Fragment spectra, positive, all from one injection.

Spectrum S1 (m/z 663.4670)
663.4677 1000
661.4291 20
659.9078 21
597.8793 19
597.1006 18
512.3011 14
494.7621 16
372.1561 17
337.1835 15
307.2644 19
Ion formula probably C33H68NaO11+. Another ion of the same compound would help confirm this. RT = 6.6 min

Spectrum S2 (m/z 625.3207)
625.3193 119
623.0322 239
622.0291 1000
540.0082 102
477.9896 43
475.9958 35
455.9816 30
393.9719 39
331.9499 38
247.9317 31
Ion formula probably C30H50NaO12+. Another ion of the same compound would help confirm this. Some main peaks are unassigned, so the spectrum may be mixed. RT = 5.1 min

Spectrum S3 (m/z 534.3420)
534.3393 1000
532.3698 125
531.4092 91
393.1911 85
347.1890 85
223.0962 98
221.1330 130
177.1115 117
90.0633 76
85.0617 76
Ion formula probably C30H48NO7+. RT = 6.3 min

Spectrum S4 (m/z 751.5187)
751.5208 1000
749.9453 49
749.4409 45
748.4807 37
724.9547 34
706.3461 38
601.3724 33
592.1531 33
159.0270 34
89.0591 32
Ion formula probably C37H76NaO13+. Another ion of the same compound would help confirm this. RT = 6.6 min

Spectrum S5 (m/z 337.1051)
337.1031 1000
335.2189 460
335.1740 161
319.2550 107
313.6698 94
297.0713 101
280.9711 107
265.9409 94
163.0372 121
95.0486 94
Ion formula probably C18H18NaO5+. This scan alone may not settle the call. RT = 5.2 min

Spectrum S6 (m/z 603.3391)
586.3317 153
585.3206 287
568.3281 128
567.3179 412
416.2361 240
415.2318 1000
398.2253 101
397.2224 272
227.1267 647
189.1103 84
Ion formula probably C30H51O12+. Another ion of the same compound would help confirm this. Confidence 0.73. RT = 5.1 min.
Peak formulas, by exact mass: 227.1267 C12H19O4+; 397.2224 C21H33O7+; 415.2318 C21H35O8+; 567.3179 C30H47O10+; 586.3317 C30H50O11+•

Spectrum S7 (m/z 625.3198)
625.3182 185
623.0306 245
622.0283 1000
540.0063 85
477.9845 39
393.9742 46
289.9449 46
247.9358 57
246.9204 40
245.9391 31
Ion formula probably C30H50NaO12+. Another ion of the same compound would help confirm this. Some main peaks are unassigned, so the spectrum may be mixed. RT = 5.1 min

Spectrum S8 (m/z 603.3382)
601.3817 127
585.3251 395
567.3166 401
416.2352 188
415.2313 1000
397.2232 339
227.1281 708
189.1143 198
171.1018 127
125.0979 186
Ion formula probably C30H51O12+. Another ion of the same compound would help confirm this. Confidence 0.87. RT = 5.1 min.
Peak formulas, by exact mass: 171.1018 C9H15O3+; 227.1281 C12H19O4+; 397.2232 C21H33O7+; 415.2313 C21H35O8+; 567.3166 C30H47O10+; 585.3251 C30H49O11+

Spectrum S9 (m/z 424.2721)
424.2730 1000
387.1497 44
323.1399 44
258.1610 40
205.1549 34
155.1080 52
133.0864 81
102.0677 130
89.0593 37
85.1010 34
Small ions: 133.0864 C6H13O3+, 89.0593 C4H9O2+, 85.1010 C6H13+. Commonly read as 133.0864 (polyethylene glycol unit), 89.0593 (polyethylene glycol unit), though other structures fit. RT = 6.4 min

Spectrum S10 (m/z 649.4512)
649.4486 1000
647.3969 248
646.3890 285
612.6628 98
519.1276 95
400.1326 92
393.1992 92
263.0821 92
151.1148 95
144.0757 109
Unknown. RT = 6.3 min

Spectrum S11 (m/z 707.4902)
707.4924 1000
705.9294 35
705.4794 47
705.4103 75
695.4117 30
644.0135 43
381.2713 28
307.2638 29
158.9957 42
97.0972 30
Ion formula probably C35H72NaO12+. Another ion of the same compound would help confirm this. RT = 6.6 min

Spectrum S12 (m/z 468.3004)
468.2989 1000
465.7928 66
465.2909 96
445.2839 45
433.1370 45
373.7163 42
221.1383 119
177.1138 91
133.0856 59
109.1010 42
Small ions: 133.0856 C6H13O3+, 109.1010 C8H13+. Commonly read as 133.0856 (polyethylene glycol unit), though other structures fit. RT = 6.3 min

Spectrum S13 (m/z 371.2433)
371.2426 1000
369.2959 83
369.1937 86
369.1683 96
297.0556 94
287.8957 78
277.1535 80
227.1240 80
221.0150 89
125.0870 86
Ion formula probably C20H35O6+. This scan alone may not settle the call. RT = 5.4 min

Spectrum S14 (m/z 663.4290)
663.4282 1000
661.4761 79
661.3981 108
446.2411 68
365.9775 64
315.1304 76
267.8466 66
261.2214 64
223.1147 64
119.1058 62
Ion formula probably C32H64NaO12+. Another ion of the same compound would help confirm this. RT = 6.1 min

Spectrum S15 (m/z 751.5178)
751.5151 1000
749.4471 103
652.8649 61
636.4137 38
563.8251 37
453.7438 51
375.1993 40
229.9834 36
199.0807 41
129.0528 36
Ion formula probably C37H76NaO13+. Another ion of the same compound would help confirm this. RT = 6.6 min

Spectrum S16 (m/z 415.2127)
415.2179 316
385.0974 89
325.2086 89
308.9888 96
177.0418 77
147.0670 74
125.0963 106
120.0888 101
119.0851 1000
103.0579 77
The ion is C24H31O6+. This scan alone may not settle the call. Confidence 0.94. RT = 5.1 min.
Peak formulas, by exact mass: 119.0851 C9H11+; 125.0963 C8H13O+

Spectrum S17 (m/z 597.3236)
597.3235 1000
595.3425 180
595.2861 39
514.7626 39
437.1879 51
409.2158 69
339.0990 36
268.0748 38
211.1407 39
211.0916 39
The ion is C29H50NaO11+. This scan alone may not settle the call. RT = 5.0 min

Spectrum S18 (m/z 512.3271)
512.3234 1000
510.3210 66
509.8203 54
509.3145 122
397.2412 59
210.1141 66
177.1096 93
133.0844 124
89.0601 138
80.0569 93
Small ions: 89.0601 C4H9O2+. Commonly read as 89.0601 (polyethylene glycol unit), though other structures fit. RT = 6.3 min

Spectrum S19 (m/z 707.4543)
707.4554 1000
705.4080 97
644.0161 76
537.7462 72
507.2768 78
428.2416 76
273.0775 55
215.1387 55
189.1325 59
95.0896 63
Ion formula probably C34H68NaO13+. This scan alone may not settle the call. RT = 6.1 min

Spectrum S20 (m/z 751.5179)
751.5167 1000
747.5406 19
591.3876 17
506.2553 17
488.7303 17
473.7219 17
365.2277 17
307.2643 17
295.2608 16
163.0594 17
Ion formula probably C37H76NaO13+. Another ion of the same compound would help confirm this. RT = 6.6 min

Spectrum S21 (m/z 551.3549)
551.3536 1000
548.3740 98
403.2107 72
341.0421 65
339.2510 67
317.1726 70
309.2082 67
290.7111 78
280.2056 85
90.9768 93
Ion formula probably C29H52NaO8+. Another ion of the same compound would help confirm this. RT = 6.3 min

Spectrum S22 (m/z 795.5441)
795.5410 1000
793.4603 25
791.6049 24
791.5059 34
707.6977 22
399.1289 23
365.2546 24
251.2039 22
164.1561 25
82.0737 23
Ion formula probably C39H80NaO14+. Another ion of the same compound would help confirm this. RT = 6.6 min

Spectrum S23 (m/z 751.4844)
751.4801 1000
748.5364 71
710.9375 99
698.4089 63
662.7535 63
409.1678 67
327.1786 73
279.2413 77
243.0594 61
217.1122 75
Ion formula probably C36H72NaO14+. This scan alone may not settle the call. RT = 6.1 min

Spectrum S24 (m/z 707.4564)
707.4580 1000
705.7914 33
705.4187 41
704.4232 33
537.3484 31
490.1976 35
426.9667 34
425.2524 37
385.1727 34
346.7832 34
Ion formula probably C34H68NaO13+. This scan alone may not settle the call. RT = 6.1 min

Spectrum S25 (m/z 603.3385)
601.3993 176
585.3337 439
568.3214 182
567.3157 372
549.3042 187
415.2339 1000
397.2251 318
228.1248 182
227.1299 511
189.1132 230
Ion formula probably C30H51O12+. Another ion of the same compound would help confirm this. RT = 5.1 min

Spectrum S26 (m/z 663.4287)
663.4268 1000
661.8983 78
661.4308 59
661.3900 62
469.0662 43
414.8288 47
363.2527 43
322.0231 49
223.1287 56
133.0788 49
Ion formula probably C32H64NaO12+. Another ion of the same compound would help confirm this. RT = 6.1 min

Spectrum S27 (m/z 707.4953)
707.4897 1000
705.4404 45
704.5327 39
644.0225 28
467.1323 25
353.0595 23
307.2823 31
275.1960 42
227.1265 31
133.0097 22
Ion formula probably C35H72NaO12+. Another ion of the same compound would help confirm this. RT = 6.6 min

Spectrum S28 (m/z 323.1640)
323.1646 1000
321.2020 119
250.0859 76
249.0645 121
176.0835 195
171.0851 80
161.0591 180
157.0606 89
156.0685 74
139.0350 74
Ion formula probably C21H23O3+. RT = 5.1 min

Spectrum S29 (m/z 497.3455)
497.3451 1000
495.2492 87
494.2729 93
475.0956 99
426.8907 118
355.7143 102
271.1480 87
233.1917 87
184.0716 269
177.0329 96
Unassigned. RT = 6.0 min

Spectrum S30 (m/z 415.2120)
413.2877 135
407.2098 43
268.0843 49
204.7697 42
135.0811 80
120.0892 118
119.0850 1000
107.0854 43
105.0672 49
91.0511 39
Ion C24H31O6+, likely [M+H]+ of C24H30O6; structure open. Confidence 0.81. RT = 5.0 min.
Peak formulas, by exact mass: 107.0854 C8H11+; 119.0850 C9H11+; 135.0811 C9H11O+

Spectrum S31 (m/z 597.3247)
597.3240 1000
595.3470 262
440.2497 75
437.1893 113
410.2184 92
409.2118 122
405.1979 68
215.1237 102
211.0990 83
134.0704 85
The ion is C29H50NaO11+. This scan alone may not settle the call. RT = 5.0 min

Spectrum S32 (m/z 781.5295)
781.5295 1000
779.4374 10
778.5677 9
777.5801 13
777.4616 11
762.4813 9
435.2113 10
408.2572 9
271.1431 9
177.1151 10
Ion formula probably C38H78NaO14+. Another ion of the same compound would help confirm this. RT = 6.4 min

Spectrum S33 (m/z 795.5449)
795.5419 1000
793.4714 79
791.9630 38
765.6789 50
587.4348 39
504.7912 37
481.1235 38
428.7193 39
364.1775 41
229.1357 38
Ion formula probably C39H80NaO14+. Another ion of the same compound would help confirm this. RT = 6.5 min

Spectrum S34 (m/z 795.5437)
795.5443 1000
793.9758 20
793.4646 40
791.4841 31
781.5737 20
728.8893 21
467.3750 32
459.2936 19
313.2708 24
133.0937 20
Ion formula probably C39H80NaO14+. Another ion of the same compound would help confirm this. RT = 6.6 min
